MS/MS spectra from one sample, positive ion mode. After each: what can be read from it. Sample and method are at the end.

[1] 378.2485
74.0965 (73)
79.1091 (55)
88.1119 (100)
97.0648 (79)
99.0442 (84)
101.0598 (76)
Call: Fragments: 99.0442 C5H7O2+, 88.1119 C5H14N+. Ion formula probably C18H36NO7+. (p = 0.69) The spectrum may be mixed. RT = 975 s Collision energy 30.
Candidates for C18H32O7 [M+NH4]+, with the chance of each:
  C#CCOCCOCCOCCOCCOCCC(=O)OC(C)(C)C: 0.15
  something else: 0.85

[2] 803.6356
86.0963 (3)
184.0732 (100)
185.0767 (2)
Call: Probably PC 37:1, C45H88NO8P, as [M+H]+. The selected precursor is its M+1 isotope peak. (p = 0.77) The spectrum may be mixed. RT = 974 s Collision energy 30.

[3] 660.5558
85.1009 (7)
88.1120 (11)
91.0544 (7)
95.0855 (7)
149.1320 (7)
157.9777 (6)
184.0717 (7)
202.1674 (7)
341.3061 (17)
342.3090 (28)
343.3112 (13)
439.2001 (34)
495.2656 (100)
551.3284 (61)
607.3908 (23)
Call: Ion formula probably C41H74NO5+. Some main peaks are unassigned, so the spectrum may be mixed. RT = 973 s Collision energy 30.

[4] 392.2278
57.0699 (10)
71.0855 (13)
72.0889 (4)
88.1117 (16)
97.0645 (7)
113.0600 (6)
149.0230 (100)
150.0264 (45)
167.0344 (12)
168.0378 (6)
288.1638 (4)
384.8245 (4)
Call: Ion formula probably C18H34NO8+. This spectrum alone may not be enough to confirm it. (p = 0.73) The spectrum may be mixed. RT = 975 s Collision energy 30.

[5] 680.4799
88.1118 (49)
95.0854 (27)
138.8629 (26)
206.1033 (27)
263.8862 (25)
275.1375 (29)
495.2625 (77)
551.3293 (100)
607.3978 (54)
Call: Ion formula probably C42H67NO4P+. RT = 974 s Collision energy 30.

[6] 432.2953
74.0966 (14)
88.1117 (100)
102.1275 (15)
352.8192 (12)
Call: Ion formula probably C22H42NO7+. (p = 0.54) The spectrum may be mixed. RT = 974 s Collision energy 30.

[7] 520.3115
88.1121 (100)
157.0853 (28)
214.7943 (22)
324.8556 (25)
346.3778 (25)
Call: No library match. Formula candidates: C25H46NO10+ 0.44. Small ions: 157.0853 C8H13O3+, 88.1121 C5H14N+. The spectrum may be mixed. RT = 974 s Collision energy 30.

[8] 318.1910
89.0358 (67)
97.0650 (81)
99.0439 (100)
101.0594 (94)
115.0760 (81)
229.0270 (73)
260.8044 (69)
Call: Ion formula probably C15H28NO6+. A better scan would help confirm this. (p = 0.89). RT = 975 s Collision energy 30.

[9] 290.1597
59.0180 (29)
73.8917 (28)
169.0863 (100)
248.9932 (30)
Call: Ion formula probably C13H24NO6+. (p = 0.66). RT = 972 s Collision energy 30.

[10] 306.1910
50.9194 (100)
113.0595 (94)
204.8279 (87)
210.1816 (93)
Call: Ion formula probably C14H28NO6+. This ion alone may not settle the call. RT = 975 s Collision energy 30.

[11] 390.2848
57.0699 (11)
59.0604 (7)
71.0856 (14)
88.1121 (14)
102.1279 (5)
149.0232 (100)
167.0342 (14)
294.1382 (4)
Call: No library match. Formula: undetermined. Small ions: 88.1121 C5H14N+, 71.0856 C5H11+, 59.0604 C2H7N2+, 57.0699 C4H9+. The spectrum may be mixed. RT = 974 s Collision energy 30.

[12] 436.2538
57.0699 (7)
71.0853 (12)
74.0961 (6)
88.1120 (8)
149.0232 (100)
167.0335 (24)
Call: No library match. Formula: undetermined. Small ions: 88.1120 C5H14N+, 74.0961 C4H12N+, 71.0853 C5H11+, 57.0699 C4H9+. The spectrum may be mixed. RT = 974 s Collision energy 30.

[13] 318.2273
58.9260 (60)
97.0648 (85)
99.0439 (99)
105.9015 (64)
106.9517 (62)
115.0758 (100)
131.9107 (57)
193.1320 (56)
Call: Ion formula probably C16H32NO5+. A better scan would help confirm this. The spectrum may be mixed. RT = 973 s Collision energy 30.

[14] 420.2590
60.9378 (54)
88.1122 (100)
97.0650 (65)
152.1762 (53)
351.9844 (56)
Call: Peaks explained: 97.0650 C6H9O+, 88.1122 C5H14N+. Ion formula probably C20H38NO8+. (p = 0.52). RT = 973 s Collision energy 30.

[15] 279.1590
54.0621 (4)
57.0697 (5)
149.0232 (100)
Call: [M+H]+ of C16H22O4; a weak lead is Dibutyl phthalate, CCCCOC(=O)c1ccccc1C(=O)OCCCC or something close to it. Class: Benzene and substituted derivatives. (p = 0.52). RT = 975 s Collision energy 30.
Candidates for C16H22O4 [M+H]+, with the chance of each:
  Dibutyl phthalate, CCCCOC(=O)c1ccccc1C(=O)OCCCC: 0.32
  Diisobutyl phthalate, CC(C)COC(=O)c1ccccc1C(=O)OCC(C)C: 0.10
  Octyl hydrogen phthalate, CCCCCCCCOC(=O)c1ccccc1C(=O)O: 0.06
  something else: 0.52

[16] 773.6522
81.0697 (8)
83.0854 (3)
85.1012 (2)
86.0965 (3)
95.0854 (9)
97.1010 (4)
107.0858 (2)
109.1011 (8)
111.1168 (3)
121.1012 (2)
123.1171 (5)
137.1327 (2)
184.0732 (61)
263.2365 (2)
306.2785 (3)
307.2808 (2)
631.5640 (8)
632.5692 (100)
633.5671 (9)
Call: Composition C44H90N2O6P+; not identified further. The spectrum may be mixed. RT = 975 s Collision energy 30.

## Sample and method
Sample origin: Caenorhabditis elegans
Instrument: Thermo Orbitrap ID-X Tribrid
Genotype: osm-8(dr170) mutant
Material: whole worms (day 1 adults)
Medium: NGM plates with OP50, 51 mM NaCl
Method: positive mode lipidomics, C18
Time: day 1 adult
Run details: sample source: C.Elegans tissue
Project: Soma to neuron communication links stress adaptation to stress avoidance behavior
